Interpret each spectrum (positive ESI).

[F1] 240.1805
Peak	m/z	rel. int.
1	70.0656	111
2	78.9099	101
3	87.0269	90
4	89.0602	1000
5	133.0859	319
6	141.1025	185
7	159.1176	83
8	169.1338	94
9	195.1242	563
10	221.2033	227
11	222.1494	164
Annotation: Ion formula probably C10H26NO5+. This spectrum alone may not be enough to confirm it. RT = 1.3 min

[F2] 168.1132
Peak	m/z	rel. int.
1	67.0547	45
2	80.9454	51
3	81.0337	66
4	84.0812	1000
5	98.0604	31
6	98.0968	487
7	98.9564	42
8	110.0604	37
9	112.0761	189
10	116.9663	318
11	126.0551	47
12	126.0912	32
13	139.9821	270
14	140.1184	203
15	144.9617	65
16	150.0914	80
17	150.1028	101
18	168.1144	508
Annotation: Likely formula C8H13N3O ([M+H]+, ion C8H14N3O+). (p = 0.75). RT = 1.3 min.
Peaks: 67.0547 = C5H7+ loss of C3H7N3O; 81.0337 = C5H5O+ loss of C3H9N3; 84.0812 = C5H10N+ loss of C3H4N2O; 98.0968 = C6H12N+ loss of C2H2N2O; 112.0761 = C6H10NO+ loss of C2H4N2; 140.1184 = C7H14N3+ loss of CO; 150.1028 = C8H12N3+ loss of H2O; 168.1144 = C8H14N3O+ precursor

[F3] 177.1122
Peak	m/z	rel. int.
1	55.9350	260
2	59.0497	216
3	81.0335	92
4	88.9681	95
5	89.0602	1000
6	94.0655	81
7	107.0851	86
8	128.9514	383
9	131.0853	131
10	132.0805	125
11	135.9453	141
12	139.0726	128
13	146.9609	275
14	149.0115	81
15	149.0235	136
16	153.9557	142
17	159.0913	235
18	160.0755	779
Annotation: Ion formula C8H17O4+; adduct and structure open. Some main peaks are unassigned, so the spectrum may be mixed. RT = 1.3 min

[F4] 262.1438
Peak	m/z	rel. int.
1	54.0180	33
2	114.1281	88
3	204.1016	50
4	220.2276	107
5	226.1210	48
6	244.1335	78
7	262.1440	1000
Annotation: Ion formula probably C15H20NO3+. (p = 0.71). RT = 1.4 min.
Peaks: 114.1281 = C7H16N+ loss of C8H4O3; 204.1016 = C12H14NO2+ loss of C3H6O; 244.1335 = C15H18NO2+ loss of H2O; 262.1440 = C15H20NO3+ precursor
Candidates for C15H19NO3 [M+H]+, with the chance of each: Sterostrein N, CC1(C)CC2C(O)(C1)C(=O)c1cnccc1C2(C)O: 0.14; COc1cnc2c(c1)COC21CCC(=O)C(C)(C)C1: 0.04; something else: 0.82

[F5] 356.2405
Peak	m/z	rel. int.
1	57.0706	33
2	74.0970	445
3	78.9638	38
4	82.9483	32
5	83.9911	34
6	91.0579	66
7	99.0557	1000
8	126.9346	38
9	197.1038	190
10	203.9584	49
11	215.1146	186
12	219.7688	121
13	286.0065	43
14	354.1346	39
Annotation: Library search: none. Formula: undetermined. By mass alone: 99.0557 C4H7N2O+, 74.0970 C4H12N+. RT = 1.4 min

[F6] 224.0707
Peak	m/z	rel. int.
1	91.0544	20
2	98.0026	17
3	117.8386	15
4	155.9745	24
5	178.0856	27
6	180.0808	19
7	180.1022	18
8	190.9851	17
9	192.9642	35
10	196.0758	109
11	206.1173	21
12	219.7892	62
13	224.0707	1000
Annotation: Ion formula probably C14H10NO2+. RT = 1.5 min

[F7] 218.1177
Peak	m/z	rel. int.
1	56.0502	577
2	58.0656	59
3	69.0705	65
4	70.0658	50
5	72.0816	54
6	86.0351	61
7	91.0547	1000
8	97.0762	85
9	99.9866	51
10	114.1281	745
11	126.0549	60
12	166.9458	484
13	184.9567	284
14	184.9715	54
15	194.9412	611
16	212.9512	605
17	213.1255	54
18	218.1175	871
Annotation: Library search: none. Formula: undetermined. By mass alone: 126.0549 C6H8NO2+, 97.0762 C5H9N2+, 91.0547 C7H7+, 58.0656 C3H8N+. Possible markers: 91.0547 (benzyl or tropylium). RT = 1.5 min

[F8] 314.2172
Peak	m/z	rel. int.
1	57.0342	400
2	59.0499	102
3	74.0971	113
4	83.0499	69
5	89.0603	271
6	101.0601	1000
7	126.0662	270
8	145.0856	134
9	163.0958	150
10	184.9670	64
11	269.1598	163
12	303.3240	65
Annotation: Ion formula probably C13H32NO7+. This spectrum alone may not be enough to confirm it. (p = 0.71). RT = 1.5 min.
Peaks: 57.0342 = C3H5O+; 59.0499 = C3H7O+; 83.0499 = C5H7O+; 89.0603 = C4H9O2+; 101.0601 = C5H9O2+; 145.0856 = C7H13O3+ loss of C6H19NO4; 163.0958 = C7H15O4+ loss of C6H17NO3; 269.1598 = C11H25O7+ loss of C2H7N

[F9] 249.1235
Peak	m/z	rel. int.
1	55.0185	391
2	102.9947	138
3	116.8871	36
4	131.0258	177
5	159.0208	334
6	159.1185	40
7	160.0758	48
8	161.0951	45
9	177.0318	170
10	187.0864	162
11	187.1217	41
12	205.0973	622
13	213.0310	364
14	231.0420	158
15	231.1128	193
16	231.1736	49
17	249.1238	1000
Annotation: Ion formula probably C13H17N2O3+. (p = 0.65). RT = 1.5 min.
Peaks: 55.0185 = C3H3O+ loss of C10H14N2O2; 160.0758 = C10H10NO+ loss of C3H7NO2; 187.0864 = C11H11N2O+ loss of C2H6O2; 205.0973 = C11H13N2O2+ loss of C2H4O; 231.1128 = C13H15N2O2+ loss of H2O; 249.1238 = C13H17N2O3+ precursor

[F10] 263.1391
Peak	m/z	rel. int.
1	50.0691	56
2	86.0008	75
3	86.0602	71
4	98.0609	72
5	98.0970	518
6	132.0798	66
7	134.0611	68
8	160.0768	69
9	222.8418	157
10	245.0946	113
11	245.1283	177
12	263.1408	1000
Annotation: Ion formula probably C14H19N2O3+. (p = 0.68). RT = 1.5 min.
Peaks: 86.0602 = C4H8NO+ loss of C10H11NO2; 98.0609 = C5H8NO+ loss of C9H11NO2; 98.0970 = C6H12N+ loss of C8H7NO3; 134.0611 = C8H8NO+ loss of C6H11NO2; 160.0768 = C10H10NO+ loss of C4H9NO2; 245.1283 = C14H17N2O2+ loss of H2O; 263.1408 = C14H19N2O3+ precursor
Candidates for C14H18N2O3 [M+H]+, with the chance of each: 1-(4-nitrophenyl)-3-piperidin-1-ylpropan-1-one, O=C(CCN1CCCCC1)c1ccc([N+](=O)[O-])cc1: 0.13; N-(1,3-benzodioxol-4-yl)-2-piperidin-1-ylacetamide, O=C(CN1CCCCC1)Nc1cccc2c1OCO2: 0.04; something else: 0.83

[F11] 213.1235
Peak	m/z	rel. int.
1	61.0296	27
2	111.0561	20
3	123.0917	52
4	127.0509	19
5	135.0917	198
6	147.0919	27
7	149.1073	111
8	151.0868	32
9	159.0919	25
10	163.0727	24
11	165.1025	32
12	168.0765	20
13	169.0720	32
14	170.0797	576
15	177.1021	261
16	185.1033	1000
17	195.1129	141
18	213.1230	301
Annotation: Likely formula C10H16N2O3 ([M+H]+, ion C10H17N2O3+). RT = 1.6 min

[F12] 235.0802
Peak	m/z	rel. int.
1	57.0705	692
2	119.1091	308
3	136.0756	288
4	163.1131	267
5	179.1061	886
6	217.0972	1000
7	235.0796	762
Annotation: Ion formula C8H12N4NaO3+; adduct and structure open. This ion alone may not settle the call. RT = 1.6 min

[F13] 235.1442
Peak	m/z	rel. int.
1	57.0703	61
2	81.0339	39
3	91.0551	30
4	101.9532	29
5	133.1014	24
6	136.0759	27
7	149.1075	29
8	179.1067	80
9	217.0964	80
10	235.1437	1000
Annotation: Ion formula probably C13H19N2O2+. (p = 0.63). RT = 1.7 min.
Peaks: 57.0703 = C4H9+ loss of C9H10N2O2; 81.0339 = C5H5O+ loss of C8H14N2O; 91.0551 = C7H7+ loss of C6H12N2O2; 133.1014 = C10H13+ loss of C3H6N2O2; 136.0759 = C8H10NO+ loss of C5H9NO; 149.1075 = C9H13N2+ loss of C4H6O2; 179.1067 = C11H15O2+ loss of C2H4N2; 235.1437 = C13H19N2O2+ precursor

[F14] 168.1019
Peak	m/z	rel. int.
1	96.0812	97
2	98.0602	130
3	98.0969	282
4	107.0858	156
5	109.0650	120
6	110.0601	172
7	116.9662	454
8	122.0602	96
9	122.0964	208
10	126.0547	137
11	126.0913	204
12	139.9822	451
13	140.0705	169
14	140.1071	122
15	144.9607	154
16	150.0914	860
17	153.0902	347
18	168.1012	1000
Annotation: Likely formula C9H13NO2 ([M+H]+, ion C9H14NO2+). (p = 0.80). RT = 1.7 min.
Peaks: 96.0812 = C6H10N+ loss of C3H4O2; 98.0602 = C5H8NO+ loss of C4H6O; 98.0969 = C6H12N+ loss of C3H2O2; 107.0858 = C8H11+ loss of CH3NO2; 109.0650 = C7H9O+ loss of C2H5NO; 110.0601 = C6H8NO+ loss of C3H6O; 122.0602 = C7H8NO+ loss of C2H6O; 122.0964 = C8H12N+ loss of CH2O2; 126.0547 = C6H8NO2+ loss of C3H6; 126.0913 = C7H12NO+ loss of C2H2O; 140.0705 = C7H10NO2+ loss of C2H4; 140.1071 = C8H14NO+ loss of CO; 150.0914 = C9H12NO+ loss of H2O; 168.1012 = C9H14NO2+ precursor
Candidates for C9H13NO2 [M+H]+, with the chance of each: 3,5-Dihydroxy-5-vinyl-2-cyclopenten-1-on, C=CC1(O)CC(=O)C=C1N(C)C: 0.07; 1-(4-hydroxy-2,6-dimethyl-5,6-dihydropyridin-3-yl)ethanone, CC(=O)C1=C(O)CC(C)N=C1C: 0.04; something else: 0.89

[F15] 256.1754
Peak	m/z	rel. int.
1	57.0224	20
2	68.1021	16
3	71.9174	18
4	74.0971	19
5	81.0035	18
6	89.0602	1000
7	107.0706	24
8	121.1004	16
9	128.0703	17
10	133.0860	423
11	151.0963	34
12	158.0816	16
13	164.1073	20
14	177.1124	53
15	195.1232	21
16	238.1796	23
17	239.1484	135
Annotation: [M+NH4]+ of C10H22O6, probably pentaethylene glycol, OCCOCCOCCOCCOCCO. Class: Organooxygen compounds. (p = 0.90). RT = 1.7 min.
Peaks: 89.0602 = C4H9O2+ from *CCOCCO; 133.0860 = C6H13O3+ from *CCOCCOCCO; 177.1124 = C8H17O4+ from *CCOCCOCCOCCO; 239.1484 = C10H23O6+ loss of NH3
Candidates for C10H22O6 [M+NH4]+, with the chance of each: pentaethylene glycol, OCCOCCOCCOCCOCCO: 0.90; something else: 0.10

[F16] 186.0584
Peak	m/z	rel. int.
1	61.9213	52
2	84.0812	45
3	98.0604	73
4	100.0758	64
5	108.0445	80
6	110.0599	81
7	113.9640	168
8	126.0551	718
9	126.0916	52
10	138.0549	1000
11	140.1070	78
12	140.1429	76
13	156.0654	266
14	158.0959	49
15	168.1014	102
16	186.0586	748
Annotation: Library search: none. Ranked ion formulas (unconfirmed): C8H12NO2S+ 0.76. The first would be C8H11NO2S as [M+H]+. Assuming C8H12NO2S+: fragment formulas: 138.0549 C7H8NO2+, 126.0916 C7H12NO+, 126.0551 C6H8NO2+, 113.9640 C3NO2S+, 110.0599 C6H8NO+, 108.0445 C6H6NO+, 100.0758 C5H10NO+, 98.0604 C5H8NO+, 84.0812 C5H10N+. Neutral losses: CH4S to 138.0549. RT = 1.7 min

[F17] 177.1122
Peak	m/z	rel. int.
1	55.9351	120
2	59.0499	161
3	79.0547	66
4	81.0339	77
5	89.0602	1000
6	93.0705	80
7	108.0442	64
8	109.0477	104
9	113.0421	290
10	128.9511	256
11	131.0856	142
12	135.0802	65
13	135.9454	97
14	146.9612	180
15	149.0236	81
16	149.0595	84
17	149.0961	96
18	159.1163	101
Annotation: Ion formula probably C8H17O4+. RT = 1.8 min

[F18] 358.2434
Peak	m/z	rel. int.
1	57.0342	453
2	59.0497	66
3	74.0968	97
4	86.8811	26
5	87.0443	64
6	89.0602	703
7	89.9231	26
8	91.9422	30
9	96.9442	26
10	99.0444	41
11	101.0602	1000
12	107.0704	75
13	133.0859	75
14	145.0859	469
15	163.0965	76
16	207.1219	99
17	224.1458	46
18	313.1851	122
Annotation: Likely formula C15H32O8 ([M+NH4]+, ion C15H36NO8+). (p = 0.79). RT = 1.9 min.
Peaks: 57.0342 = C3H5O+; 59.0497 = C3H7O+; 87.0443 = C4H7O2+; 89.0602 = C4H9O2+; 99.0444 = C5H7O2+; 101.0602 = C5H9O2+; 107.0704 = C4H11O3+; 133.0859 = C6H13O3+; 145.0859 = C7H13O3+; 163.0965 = C7H15O4+ loss of C8H21NO4

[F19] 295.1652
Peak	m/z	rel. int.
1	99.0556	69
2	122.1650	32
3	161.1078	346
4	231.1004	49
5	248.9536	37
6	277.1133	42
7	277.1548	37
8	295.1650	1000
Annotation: Ion formula probably C15H23N2O4+. (p = 0.62). RT = 2.0 min.
Peaks: 99.0556 = C4H7N2O+ loss of C11H16O3; 161.1078 = C10H13N2+ loss of C5H10O4; 277.1548 = C15H21N2O3+ loss of H2O; 295.1650 = C15H23N2O4+ precursor

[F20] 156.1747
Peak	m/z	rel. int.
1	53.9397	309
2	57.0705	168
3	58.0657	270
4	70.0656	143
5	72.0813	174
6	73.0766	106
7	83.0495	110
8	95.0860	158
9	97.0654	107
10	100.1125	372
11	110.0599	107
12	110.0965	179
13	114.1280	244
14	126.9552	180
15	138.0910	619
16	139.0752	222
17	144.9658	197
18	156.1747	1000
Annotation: Ion formula probably C10H22N+. RT = 2.0 min

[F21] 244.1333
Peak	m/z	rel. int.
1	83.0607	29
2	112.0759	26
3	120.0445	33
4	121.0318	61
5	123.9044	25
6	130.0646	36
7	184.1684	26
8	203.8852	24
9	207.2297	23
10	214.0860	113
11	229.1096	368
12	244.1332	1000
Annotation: Likely formula C15H17NO2 ([M+H]+, ion C15H18NO2+). (p = 0.87). RT = 2.0 min.
Peaks: 112.0759 = C6H10NO+ loss of C9H8O; 120.0445 = C7H6NO+ loss of C8H12O; 130.0646 = C9H8N+ loss of C6H10O2; 214.0860 = C13H12NO2+ loss of C2H6; 229.1096 = C14H15NO2+•; 244.1332 = C15H18NO2+ precursor
Candidates for C15H17NO2 [M+H]+, with the chance of each: 4-methoxy-N-(4-methoxyphenyl)-N-methylaniline, COc1ccc(N(C)c2ccc(OC)cc2)cc1: 0.12; something else: 0.88

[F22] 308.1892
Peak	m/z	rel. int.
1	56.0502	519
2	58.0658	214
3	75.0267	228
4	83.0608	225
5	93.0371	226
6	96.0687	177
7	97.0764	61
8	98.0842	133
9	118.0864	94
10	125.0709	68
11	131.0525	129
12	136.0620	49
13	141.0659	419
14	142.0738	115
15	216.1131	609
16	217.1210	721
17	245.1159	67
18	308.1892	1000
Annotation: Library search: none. Formula: undetermined. By mass alone: 136.0620 C5H6N5+, 118.0864 C5H12NO2+, 97.0764 C5H9N2+, 83.0608 C4H7N2+. RT = 2.0 min

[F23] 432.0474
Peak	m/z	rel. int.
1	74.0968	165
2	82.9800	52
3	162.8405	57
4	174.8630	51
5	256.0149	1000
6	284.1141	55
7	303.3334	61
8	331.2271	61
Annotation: Ion formula probably C15H16Cl2N5O6+. (p = 0.51). RT = 2.1 min.
Peaks: 74.0968 = C4H12N+; 256.0149 = C9H8Cl2N5+ loss of C6H8O6; 284.1141 = C14H14N5O2+ loss of CH2Cl2O4

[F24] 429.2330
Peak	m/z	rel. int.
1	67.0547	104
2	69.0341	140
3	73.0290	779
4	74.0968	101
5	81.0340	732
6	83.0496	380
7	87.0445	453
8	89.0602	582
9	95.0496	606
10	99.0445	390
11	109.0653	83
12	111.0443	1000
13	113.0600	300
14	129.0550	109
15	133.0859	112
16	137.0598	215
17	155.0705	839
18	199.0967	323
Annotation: Likely formula C18H36O11 ([M+H]+, ion C18H37O11+). Class: Organooxygen compounds. (p = 0.81). RT = 2.2 min.
Peaks: 67.0547 = C5H7+; 69.0341 = C4H5O+; 73.0290 = C3H5O2+; 81.0340 = C5H5O+; 83.0496 = C5H7O+; 87.0445 = C4H7O2+; 89.0602 = C4H9O2+; 95.0496 = C6H7O+; 99.0445 = C5H7O2+; 109.0653 = C7H9O+; 111.0443 = C6H7O2+; 113.0600 = C6H9O2+; 129.0550 = C6H9O3+; 133.0859 = C6H13O3+; 137.0598 = C8H9O2+; 155.0705 = C8H11O3+; 199.0967 = C10H15O4+

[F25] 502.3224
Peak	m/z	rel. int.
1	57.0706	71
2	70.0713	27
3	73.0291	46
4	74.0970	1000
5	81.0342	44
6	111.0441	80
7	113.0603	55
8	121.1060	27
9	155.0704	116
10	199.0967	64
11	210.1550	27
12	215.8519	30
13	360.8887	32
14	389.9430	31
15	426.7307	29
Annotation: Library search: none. Formula: undetermined. By mass alone: 155.0704 C8H11O3+, 113.0603 C6H9O2+, 111.0441 C6H7O2+. RT = 2.2 min

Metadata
Source given for the study: environmental samples
Instrument: Q Exactive HF
Preparation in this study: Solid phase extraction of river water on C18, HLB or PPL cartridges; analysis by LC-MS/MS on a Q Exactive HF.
Material: river water dissolved organic matter
Extract: PPL solid phase extraction
Title: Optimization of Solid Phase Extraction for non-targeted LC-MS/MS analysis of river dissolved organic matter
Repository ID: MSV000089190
